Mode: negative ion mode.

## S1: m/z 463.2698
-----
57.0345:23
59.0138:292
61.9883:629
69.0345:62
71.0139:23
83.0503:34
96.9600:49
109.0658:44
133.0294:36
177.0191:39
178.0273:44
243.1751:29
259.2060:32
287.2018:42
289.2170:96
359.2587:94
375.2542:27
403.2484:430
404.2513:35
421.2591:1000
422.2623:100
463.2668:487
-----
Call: Composition C26H39O7-; not identified further. CE 27.5.

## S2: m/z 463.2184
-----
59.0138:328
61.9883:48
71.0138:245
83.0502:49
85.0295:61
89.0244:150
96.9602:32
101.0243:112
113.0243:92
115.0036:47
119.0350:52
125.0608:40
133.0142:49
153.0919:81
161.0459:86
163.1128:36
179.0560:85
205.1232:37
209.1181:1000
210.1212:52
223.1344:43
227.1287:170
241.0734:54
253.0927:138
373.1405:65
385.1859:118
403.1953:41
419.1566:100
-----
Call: Ion C21H35O11-, likely [M-H]- of C21H36O11; structure open. (p = 0.82). CE 27.5.
Peak assignments: m/z 59.0138 C2H3O2-; m/z 71.0138 C3H3O2-; m/z 83.0502 C5H7O-; m/z 85.0295 C4H5O2-; m/z 89.0244 C3H5O3-; m/z 101.0243 C4H5O3-; m/z 113.0243 C5H5O3-; m/z 115.0036 C4H3O4-; m/z 119.0350 C4H7O4-; m/z 125.0608 C7H9O2-; m/z 133.0142 C4H5O5-; m/z 153.0919 C9H13O2-; m/z 161.0459 C6H9O5-; m/z 179.0560 C6H11O6-; m/z 209.1181 C12H17O3-; m/z 223.1344 C13H19O3-; m/z 227.1287 C12H19O4-; m/z 241.0734 C11H13O6-; m/z 253.0927 C9H17O8-; m/z 419.1566 C18H27O11- (C3H8 lost)

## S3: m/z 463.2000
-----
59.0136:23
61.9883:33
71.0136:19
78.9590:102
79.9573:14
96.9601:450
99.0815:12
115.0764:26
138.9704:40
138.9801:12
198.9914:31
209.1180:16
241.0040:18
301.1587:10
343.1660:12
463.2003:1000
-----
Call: Fragments with one fitting formula: 115.0764 C6H11O2-, 59.0136 C2H3O2-. CE 27.5.

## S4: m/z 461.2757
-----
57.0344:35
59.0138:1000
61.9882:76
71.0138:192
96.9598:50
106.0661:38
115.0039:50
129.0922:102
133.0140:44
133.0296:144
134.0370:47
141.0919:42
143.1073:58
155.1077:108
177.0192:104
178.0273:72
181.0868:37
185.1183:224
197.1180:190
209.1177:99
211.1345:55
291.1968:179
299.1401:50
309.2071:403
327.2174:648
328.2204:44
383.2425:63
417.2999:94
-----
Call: Ion formula probably C23H41O9-. (p = 0.63). CE 27.5.
Peak assignments: m/z 59.0138 C2H3O2-; m/z 71.0138 C3H3O2-; m/z 115.0039 C4H3O4-; m/z 129.0922 C7H13O2-; m/z 133.0140 C4H5O5-; m/z 133.0296 C8H5O2-; m/z 141.0919 C8H13O2-; m/z 143.1073 C8H15O2-; m/z 155.1077 C9H15O2-; m/z 177.0192 C9H5O4-; m/z 185.1183 C10H17O3-; m/z 197.1180 C11H17O3-; m/z 211.1345 C12H19O3-; m/z 309.2071 C18H29O4-

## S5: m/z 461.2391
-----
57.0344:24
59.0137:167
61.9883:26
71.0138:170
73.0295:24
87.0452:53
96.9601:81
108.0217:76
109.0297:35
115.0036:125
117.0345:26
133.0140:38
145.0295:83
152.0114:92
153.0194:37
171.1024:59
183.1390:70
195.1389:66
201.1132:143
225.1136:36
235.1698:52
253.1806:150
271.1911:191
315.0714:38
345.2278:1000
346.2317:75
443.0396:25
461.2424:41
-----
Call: Ion C22H37O10-, likely [M-H]- of C22H38O10; structure open. CE 27.5.

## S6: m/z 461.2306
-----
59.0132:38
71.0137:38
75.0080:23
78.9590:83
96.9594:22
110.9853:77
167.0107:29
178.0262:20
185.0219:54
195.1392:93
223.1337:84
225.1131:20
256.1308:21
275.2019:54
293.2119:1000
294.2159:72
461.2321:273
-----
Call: Ion C22H38O8P-, likely [M-H]- of C22H39O8P; structure open. CE 27.5.

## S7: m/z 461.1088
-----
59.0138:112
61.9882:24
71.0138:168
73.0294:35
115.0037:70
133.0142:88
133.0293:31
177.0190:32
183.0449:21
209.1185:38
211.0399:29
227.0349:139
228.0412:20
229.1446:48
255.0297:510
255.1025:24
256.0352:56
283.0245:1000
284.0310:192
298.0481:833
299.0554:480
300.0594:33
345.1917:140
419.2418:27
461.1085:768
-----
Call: Ion C22H21O11-, likely [M-H]- of C22H22O11; structure open. CE 27.5.

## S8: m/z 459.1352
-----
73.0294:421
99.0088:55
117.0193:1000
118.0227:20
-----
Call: Ion formula probably C16H27O15-. (p = 0.76). CE 27.5.
Peak assignments: m/z 73.0294 C3H5O2-; m/z 99.0088 C4H3O3-; m/z 117.0193 C4H5O4-

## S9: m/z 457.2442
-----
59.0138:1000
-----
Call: Ion formula probably C23H37O9-. (p = 0.86). CE 27.5.
Peak assignments: m/z 59.0138 C2H3O2-

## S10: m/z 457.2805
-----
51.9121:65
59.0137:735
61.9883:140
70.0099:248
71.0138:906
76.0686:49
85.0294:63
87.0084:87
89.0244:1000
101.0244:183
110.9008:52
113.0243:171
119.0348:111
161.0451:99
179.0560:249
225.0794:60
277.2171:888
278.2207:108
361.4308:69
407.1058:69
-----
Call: Ion formula probably C24H41O8-. (p = 0.60). CE 27.5.
Peak assignments: m/z 59.0137 C2H3O2-; m/z 71.0138 C3H3O2-; m/z 85.0294 C4H5O2-; m/z 87.0084 C3H3O3-; m/z 89.0244 C3H5O3-; m/z 101.0244 C4H5O3-; m/z 113.0243 C5H5O3-; m/z 119.0348 C4H7O4-; m/z 161.0451 C6H9O5-; m/z 179.0560 C6H11O6-; m/z 277.2171 C18H29O2-

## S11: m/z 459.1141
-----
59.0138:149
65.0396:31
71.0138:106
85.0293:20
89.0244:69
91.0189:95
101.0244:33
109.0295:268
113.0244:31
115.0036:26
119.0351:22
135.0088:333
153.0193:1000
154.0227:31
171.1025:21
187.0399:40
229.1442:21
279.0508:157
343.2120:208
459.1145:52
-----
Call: Ion C19H23O13-, likely [M-H]- of C19H24O13; structure open. (p = 0.89). CE 27.5.
Peak assignments: m/z 59.0138 C2H3O2-; m/z 71.0138 C3H3O2-; m/z 89.0244 C3H5O3-; m/z 109.0295 C6H5O2-; m/z 153.0193 C7H5O4-; m/z 187.0399 C11H7O3-; m/z 459.1145 C19H23O13- (precursor)

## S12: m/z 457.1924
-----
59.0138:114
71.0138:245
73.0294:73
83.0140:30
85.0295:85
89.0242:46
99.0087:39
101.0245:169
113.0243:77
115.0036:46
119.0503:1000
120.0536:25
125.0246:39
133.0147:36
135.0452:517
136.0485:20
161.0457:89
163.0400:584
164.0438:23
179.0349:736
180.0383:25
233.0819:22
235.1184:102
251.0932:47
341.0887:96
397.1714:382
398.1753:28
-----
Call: Losses from the precursor: C2H4O2 to 397.1714. Fragments with one fitting formula: 113.0243 C5H5O3-, 101.0245 C4H5O3-, 85.0295 C4H5O2-, 73.0294 C3H5O2-, 71.0138 C3H3O2-, 59.0138 C2H3O2-. CE 27.5.

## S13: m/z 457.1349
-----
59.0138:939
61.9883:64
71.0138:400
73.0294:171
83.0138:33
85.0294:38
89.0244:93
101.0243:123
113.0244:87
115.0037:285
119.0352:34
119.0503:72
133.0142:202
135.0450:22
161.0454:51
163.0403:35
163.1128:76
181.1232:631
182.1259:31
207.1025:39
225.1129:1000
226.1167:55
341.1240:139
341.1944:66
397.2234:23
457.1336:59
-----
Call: Ion C20H25O12-, likely [M-H]- of C20H26O12; structure open. (p = 0.80). CE 27.5.
Peak assignments: m/z 59.0138 C2H3O2-; m/z 71.0138 C3H3O2-; m/z 73.0294 C3H5O2-; m/z 89.0244 C3H5O3-; m/z 101.0243 C4H5O3-; m/z 113.0244 C5H5O3-; m/z 115.0037 C4H3O4-; m/z 119.0503 C8H7O-; m/z 133.0142 C4H5O5-; m/z 161.0454 C6H9O5-; m/z 163.1128 C11H15O-; m/z 181.1232 C11H17O2-; m/z 225.1129 C12H17O4-; m/z 341.1240 C16H21O8-; m/z 457.1336 C20H25O12- (precursor)

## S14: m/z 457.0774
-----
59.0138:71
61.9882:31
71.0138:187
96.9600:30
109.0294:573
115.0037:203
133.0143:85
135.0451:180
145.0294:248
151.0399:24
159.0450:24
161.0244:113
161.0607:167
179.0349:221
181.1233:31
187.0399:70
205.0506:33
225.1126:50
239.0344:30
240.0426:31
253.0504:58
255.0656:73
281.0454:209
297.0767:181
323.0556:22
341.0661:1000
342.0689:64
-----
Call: Ion C22H17O11-, likely [M-H]- of C22H18O11; structure open. (p = 0.99). CE 27.5.
Peak assignments: m/z 59.0138 C2H3O2-; m/z 71.0138 C3H3O2-; m/z 109.0294 C6H5O2-; m/z 115.0037 C4H3O4-; m/z 133.0143 C4H5O5-; m/z 135.0451 C8H7O2-; m/z 145.0294 C9H5O2-; m/z 161.0244 C9H5O3-; m/z 161.0607 C10H9O2-; m/z 179.0349 C9H7O4-; m/z 187.0399 C11H7O3-; m/z 253.0504 C15H9O4-; m/z 281.0454 C16H9O5-

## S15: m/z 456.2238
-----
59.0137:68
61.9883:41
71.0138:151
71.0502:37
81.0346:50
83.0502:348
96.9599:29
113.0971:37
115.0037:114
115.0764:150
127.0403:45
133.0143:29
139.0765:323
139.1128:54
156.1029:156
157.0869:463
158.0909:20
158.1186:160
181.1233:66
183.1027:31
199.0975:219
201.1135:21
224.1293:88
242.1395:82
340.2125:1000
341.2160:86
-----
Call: Fragments with one fitting formula: 139.1128 C9H15O-, 115.0764 C6H11O2-, 115.0037 C4H3O4-, 83.0502 C5H7O-, 71.0138 C3H3O2-, 59.0137 C2H3O2-. CE 27.5.

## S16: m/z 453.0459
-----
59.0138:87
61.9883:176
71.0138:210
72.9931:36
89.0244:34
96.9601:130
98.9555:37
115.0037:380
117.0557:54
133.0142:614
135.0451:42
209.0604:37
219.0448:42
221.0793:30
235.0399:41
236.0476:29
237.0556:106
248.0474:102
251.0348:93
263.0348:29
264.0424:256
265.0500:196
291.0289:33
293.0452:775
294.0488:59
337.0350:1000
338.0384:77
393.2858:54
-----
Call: Fragments with one fitting formula: 117.0557 C5H9O3-, 115.0037 C4H3O4-, 71.0138 C3H3O2-, 59.0138 C2H3O2-. Candidate ion formulas, none certain: C14H17N2O13S- 0.29. CE 27.5.

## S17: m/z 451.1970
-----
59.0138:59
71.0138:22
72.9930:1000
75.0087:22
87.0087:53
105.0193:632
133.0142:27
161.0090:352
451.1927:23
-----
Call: Ion formula probably C23H31O9-. (p = 0.71). CE 27.5.
Peak assignments: m/z 59.0138 C2H3O2-; m/z 72.9930 C2HO3-; m/z 87.0087 C3H3O3-; m/z 105.0193 C3H5O4-; m/z 161.0090 C5H5O6-

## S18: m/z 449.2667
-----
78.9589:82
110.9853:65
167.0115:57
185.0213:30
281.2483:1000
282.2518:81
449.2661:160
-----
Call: Ion C22H42O7P-, likely [M-H]- of C22H43O7P; structure open. CE 27.5.

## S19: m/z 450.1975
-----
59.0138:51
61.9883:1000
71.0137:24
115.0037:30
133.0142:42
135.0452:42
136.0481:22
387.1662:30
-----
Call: Candidate ion formulas, none certain: C19H32NO11- 0.85. Under C19H32NO11-: fragment formulas: 135.0452 C8H7O2-, 133.0142 C4H5O5-, 59.0138 C2H3O2-. CE 27.5.

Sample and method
Species named by the depositors: Solanum nigrum
Acquired on: Q Exactive
Title: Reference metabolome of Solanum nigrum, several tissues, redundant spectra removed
